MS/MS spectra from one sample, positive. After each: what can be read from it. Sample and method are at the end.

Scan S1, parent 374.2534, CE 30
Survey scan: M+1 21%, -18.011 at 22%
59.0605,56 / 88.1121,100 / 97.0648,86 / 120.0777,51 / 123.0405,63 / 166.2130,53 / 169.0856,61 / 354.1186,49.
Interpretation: Ion formula probably C19H36NO6+. A better scan would help confirm this. Observed at 1618 s.
Peak assignments: 88.1121 = C5H14N+; 97.0648 = C6H9O+; 169.0856 = C9H13O3+

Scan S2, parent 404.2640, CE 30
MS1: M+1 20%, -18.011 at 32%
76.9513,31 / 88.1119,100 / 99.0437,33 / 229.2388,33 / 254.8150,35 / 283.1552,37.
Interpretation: Ion formula probably C20H38NO7+. A better scan would help confirm this. Observed at 1616 s.
Peak assignments: 88.1119 = C5H14N+; 99.0437 = C5H7O2+

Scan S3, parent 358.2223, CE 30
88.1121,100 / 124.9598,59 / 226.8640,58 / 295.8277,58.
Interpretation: Ion formula probably C18H32NO6+. A better scan would help confirm this. Much of the strong signal is not assigned to this ion. The spectrum may be mixed. Observed at 1619 s.

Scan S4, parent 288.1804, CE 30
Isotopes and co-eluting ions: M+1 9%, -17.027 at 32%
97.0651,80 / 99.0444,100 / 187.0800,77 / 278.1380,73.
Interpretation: Ion formula probably C14H26NO5+. Observed at 1618 s.
Peak assignments: 97.0651 = C6H9O+; 99.0444 = C5H7O2+

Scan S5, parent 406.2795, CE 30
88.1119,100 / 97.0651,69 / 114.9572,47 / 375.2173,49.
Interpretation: Ion formula probably C20H40NO7+. A better scan would help confirm this. The spectrum may be mixed. Observed at 1618 s.
Peak assignments: 88.1119 = C5H14N+; 97.0651 = C6H9O+

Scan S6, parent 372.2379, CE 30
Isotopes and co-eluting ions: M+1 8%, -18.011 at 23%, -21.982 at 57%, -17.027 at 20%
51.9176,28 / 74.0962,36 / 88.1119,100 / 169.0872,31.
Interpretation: Ion formula probably C19H34NO6+. Another ion of the same compound would help confirm this. Observed at 1620 s.
Peak assignments: 74.0962 = C4H12N+; 88.1119 = C5H14N+

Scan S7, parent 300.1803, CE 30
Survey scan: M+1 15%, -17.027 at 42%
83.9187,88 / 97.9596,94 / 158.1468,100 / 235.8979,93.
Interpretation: The ion is C15H26NO5+. A better scan would help confirm this. Much of the strong signal is not assigned to this ion. Observed at 1617 s.

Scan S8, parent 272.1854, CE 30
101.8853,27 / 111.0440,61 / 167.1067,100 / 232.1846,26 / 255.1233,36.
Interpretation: Ion formula probably C14H26NO4+. The spectrum may be mixed. Observed at 1621 s.
Peak assignments: 111.0440 = C6H7O2+; 167.1067 = C10H15O2+

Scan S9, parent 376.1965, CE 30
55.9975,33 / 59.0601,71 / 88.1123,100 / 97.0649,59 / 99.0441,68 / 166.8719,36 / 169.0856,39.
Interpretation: Ion formula probably C17H30NO8+. A better scan would help confirm this. The spectrum may be mixed. Observed at 1617 s.
Peak assignments: 88.1123 = C5H14N+; 97.0649 = C6H9O+; 99.0441 = C5H7O2+; 169.0856 = C9H13O3+

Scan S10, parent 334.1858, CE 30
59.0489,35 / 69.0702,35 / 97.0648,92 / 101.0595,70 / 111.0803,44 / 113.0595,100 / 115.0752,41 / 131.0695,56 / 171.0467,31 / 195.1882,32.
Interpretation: Ion C15H28NO7+, likely [M+NH4]+ of C15H24O7; structure open. The spectrum may be mixed. Observed at 1617 s.
Peak assignments: 59.0489 = C3H7O+; 69.0702 = C5H9+; 97.0648 = C6H9O+; 101.0595 = C5H9O2+; 111.0803 = C7H11O+; 113.0595 = C6H9O2+; 115.0752 = C6H11O2+; 131.0695 = C6H11O3+

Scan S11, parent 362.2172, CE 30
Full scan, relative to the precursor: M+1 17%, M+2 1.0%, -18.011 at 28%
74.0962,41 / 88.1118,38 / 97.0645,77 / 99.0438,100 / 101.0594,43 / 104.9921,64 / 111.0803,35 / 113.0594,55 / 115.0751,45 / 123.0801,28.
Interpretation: Ion formula probably C17H32NO7+. Observed at 1619 s.
Peak assignments: 97.0645 = C6H9O+; 99.0438 = C5H7O2+; 101.0594 = C5H9O2+; 111.0803 = C7H11O+; 113.0594 = C6H9O2+; 115.0751 = C6H11O2+; 123.0801 = C8H11O+

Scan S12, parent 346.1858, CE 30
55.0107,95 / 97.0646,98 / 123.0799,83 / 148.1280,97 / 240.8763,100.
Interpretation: Ion formula probably C16H28NO7+. A better scan would help confirm this. Much of the strong signal is not assigned to this ion. The spectrum may be mixed. Observed at 1621 s.

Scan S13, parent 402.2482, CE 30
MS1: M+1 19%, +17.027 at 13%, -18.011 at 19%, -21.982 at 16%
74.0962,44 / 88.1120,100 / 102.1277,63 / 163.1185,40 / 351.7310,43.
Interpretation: Ion formula probably C20H36NO7+. Another ion of the same compound would help confirm this. Observed at 1618 s.
Peak assignments: 74.0962 = C4H12N+; 88.1120 = C5H14N+; 102.1277 = C6H16N+

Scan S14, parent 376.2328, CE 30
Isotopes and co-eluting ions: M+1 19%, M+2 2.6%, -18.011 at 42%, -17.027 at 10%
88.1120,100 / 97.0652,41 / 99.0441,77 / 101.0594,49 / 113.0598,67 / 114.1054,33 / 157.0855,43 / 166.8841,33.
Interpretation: Ion formula probably C18H34NO7+. A better scan would help confirm this. Observed at 1619 s.
Peak assignments: 88.1120 = C5H14N+; 97.0652 = C6H9O+; 99.0441 = C5H7O2+; 101.0594 = C5H9O2+; 113.0598 = C6H9O2+; 157.0855 = C8H13O3+

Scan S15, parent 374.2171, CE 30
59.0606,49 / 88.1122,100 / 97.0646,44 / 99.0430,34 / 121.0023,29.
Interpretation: Ion formula probably C18H32NO7+. A better scan would help confirm this. The spectrum may be mixed. Observed at 1616 s.
Peak assignments: 88.1122 = C5H14N+; 97.0646 = C6H9O+; 99.0430 = C5H7O2+

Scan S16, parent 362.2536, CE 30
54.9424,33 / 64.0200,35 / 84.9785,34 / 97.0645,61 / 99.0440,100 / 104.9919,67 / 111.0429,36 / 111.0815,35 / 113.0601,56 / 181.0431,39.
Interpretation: Ion formula probably C18H36NO6+. A better scan would help confirm this. The spectrum may be mixed. Observed at 1621 s.
Peak assignments: 97.0645 = C6H9O+; 99.0440 = C5H7O2+; 111.0429 = C6H7O2+; 113.0601 = C6H9O2+

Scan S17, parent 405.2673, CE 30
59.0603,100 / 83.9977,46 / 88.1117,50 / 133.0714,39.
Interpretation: Ion formula probably C20H38NO7+. What was isolated is the M+1 isotope of that ion. The spectrum may be mixed. Observed at 1620 s.

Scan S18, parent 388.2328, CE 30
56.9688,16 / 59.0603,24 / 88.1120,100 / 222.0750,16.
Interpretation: Ion formula probably C19H34NO7+. A better scan would help confirm this. The spectrum may be mixed. Observed at 1619 s.
Peak assignments: 88.1120 = C5H14N+

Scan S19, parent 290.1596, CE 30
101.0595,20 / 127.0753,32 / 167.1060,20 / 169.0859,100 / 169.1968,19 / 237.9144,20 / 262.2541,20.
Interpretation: Ion C13H24NO6+, likely [M+NH4]+ of C13H20O6; structure open. The spectrum may be mixed. Observed at 1617 s.
Peak assignments: 101.0595 = C5H9O2+; 127.0753 = C7H11O2+; 167.1060 = C10H15O2+; 169.0859 = C9H13O3+

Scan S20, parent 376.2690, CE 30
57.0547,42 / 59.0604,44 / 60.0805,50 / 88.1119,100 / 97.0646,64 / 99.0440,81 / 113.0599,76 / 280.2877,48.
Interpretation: The ion is C19H38NO6+. A better scan would help confirm this. The spectrum may be mixed. Observed at 1618 s.
Peak assignments: 60.0805 = C3H10N+; 88.1119 = C5H14N+; 97.0646 = C6H9O+; 99.0440 = C5H7O2+; 113.0599 = C6H9O2+

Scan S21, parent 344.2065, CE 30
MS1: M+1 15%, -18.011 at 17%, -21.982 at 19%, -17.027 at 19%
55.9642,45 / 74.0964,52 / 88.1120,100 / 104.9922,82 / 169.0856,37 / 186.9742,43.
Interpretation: Ion formula probably C17H30NO6+. A better scan would help confirm this. Observed at 1618 s.
Peak assignments: 74.0964 = C4H12N+; 88.1120 = C5H14N+; 169.0856 = C9H13O3+

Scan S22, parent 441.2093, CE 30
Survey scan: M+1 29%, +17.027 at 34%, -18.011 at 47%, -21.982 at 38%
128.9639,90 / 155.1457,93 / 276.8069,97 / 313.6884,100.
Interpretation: Ion formula probably C20H34NaO9+. Another ion of the same compound would help confirm this. Much of the strong signal is not assigned to this ion. Observed at 1620 s.

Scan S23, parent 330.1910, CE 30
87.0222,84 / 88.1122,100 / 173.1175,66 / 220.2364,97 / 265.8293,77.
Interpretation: Ion formula probably C16H28NO6+. The spectrum may be mixed. Observed at 1619 s.
Peak assignments: 88.1122 = C5H14N+; 173.1175 = C9H17O3+

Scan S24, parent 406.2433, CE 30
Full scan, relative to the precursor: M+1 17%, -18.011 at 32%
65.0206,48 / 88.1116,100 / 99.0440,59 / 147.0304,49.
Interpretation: Ion formula probably C19H36NO8+. A better scan would help confirm this. Observed at 1616 s.
Peak assignments: 88.1116 = C5H14N+; 99.0440 = C5H7O2+; 147.0304 = C8H5NO2+•
Chance of each structure for C19H32O8 [M+NH4]+: C=CC(=O)OCCOCC(CC)(COCCOC)COCCOC(=O)C=C: 0.21; other: 0.79

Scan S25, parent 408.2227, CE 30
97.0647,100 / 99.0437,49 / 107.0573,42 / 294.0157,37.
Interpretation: Ion formula probably C18H34NO9+. Another ion of the same compound would help confirm this. The spectrum may be mixed. Observed at 1619 s.
Peak assignments: 97.0647 = C6H9O+; 99.0437 = C5H7O2+

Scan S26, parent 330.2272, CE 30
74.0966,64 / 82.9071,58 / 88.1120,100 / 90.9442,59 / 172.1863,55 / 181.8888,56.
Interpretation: Ion formula probably C17H32NO5+. Much of the strong signal is not assigned to this ion. The spectrum may be mixed. Observed at 1618 s.

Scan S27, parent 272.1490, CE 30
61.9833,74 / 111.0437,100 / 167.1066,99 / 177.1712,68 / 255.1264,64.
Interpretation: The ion is C13H22NO5+. A better scan would help confirm this. The spectrum may be mixed. Observed at 1618 s.

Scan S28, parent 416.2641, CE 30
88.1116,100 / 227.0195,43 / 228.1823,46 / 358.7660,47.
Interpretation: Ion formula probably C21H38NO7+. A better scan would help confirm this. The spectrum may be mixed. Observed at 1621 s.

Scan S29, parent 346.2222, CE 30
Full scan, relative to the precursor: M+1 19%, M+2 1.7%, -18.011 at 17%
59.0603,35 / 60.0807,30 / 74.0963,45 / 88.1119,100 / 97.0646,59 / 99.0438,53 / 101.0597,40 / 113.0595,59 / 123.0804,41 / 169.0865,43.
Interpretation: Ion formula probably C17H32NO6+. Another ion of the same compound would help confirm this. Observed at 1616 s.
Peak assignments: 60.0807 = C3H10N+; 74.0963 = C4H12N+; 88.1119 = C5H14N+; 97.0646 = C6H9O+; 99.0438 = C5H7O2+; 101.0597 = C5H9O2+; 113.0595 = C6H9O2+; 123.0804 = C8H11O+; 169.0865 = C9H13O3+

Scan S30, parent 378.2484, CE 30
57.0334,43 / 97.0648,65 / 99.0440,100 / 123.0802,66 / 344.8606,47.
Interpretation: Ion formula probably C18H36NO7+. The spectrum may be mixed. Observed at 1619 s.
Peak assignments: 57.0334 = C3H5O+; 97.0648 = C6H9O+; 99.0440 = C5H7O2+; 123.0802 = C8H11O+

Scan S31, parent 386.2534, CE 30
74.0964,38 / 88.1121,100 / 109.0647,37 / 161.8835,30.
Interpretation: Ion formula probably C20H36NO6+. A better scan would help confirm this. The spectrum may be mixed. Observed at 1621 s.
Peak assignments: 74.0964 = C4H12N+; 88.1121 = C5H14N+; 109.0647 = C7H9O+

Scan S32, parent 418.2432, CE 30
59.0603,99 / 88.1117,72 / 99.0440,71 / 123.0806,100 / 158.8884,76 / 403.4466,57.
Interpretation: Ion formula probably C20H36NO8+. Another ion of the same compound would help confirm this. The spectrum may be mixed. Observed at 1621 s.
Peak assignments: 88.1117 = C5H14N+; 99.0440 = C5H7O2+; 123.0806 = C8H11O+

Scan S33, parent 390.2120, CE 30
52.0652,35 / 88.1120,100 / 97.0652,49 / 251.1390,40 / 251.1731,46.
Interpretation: Ion formula probably C18H32NO8+. A better scan would help confirm this. The spectrum may be mixed. Observed at 1619 s.
Peak assignments: 97.0652 = C6H9O+

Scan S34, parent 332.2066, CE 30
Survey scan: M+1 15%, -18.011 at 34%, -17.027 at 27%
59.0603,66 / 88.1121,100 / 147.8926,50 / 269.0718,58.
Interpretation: Ion formula probably C16H30NO6+. A better scan would help confirm this. Much of the strong signal is not assigned to this ion. Observed at 1616 s.

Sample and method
Sample origin: Caenorhabditis elegans
MS platform: Thermo Orbitrap ID-X Tribrid
Sample: medium: NGM plates with OP50, 51 mM NaCl; genotype: wild type; time: day 1 adult; material: whole worms (day 1 adults); method: positive mode lipidomics, C18; sample source: C.Elegans tissue
Data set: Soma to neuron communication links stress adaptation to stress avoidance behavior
